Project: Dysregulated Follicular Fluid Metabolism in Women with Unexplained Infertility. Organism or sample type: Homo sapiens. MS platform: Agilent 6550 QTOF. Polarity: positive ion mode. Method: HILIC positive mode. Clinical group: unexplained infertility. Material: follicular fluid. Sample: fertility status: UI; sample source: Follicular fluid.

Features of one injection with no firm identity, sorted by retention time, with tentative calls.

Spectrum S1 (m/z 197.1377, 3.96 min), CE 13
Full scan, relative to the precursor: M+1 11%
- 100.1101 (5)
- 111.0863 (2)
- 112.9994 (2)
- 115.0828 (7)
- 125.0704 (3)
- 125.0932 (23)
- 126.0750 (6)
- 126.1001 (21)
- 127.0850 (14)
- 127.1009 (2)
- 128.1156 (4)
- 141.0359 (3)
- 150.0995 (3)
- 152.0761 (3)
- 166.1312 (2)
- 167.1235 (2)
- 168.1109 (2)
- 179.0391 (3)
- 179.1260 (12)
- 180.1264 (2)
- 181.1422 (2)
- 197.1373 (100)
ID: Mass differences fit H2O to 179.1260. By mass alone: 168.1109 C8H14N3O+, 127.0850 C6H11N2O+. No formula scored well. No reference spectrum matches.

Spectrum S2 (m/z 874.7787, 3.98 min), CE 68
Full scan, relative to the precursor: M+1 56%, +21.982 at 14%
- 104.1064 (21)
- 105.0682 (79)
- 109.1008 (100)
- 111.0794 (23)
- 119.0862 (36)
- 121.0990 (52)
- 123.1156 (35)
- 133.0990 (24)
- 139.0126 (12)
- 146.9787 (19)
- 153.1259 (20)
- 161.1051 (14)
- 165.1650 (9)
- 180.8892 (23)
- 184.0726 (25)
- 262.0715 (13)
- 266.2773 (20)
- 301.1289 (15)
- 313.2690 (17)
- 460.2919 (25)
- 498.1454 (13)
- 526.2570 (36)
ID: Ion formula probably C55H104NO6+. (p = 0.82)

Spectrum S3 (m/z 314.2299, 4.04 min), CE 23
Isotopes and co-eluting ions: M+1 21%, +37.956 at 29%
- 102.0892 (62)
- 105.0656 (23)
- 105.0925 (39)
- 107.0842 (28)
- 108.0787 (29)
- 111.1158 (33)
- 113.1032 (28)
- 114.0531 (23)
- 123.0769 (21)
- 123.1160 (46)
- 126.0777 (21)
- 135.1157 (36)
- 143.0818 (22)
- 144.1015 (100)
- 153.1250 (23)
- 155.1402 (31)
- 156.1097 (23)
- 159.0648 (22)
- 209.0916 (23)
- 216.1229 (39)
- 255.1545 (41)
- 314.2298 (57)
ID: Ion formula probably C17H32NO4+. This scan alone may not settle the call.
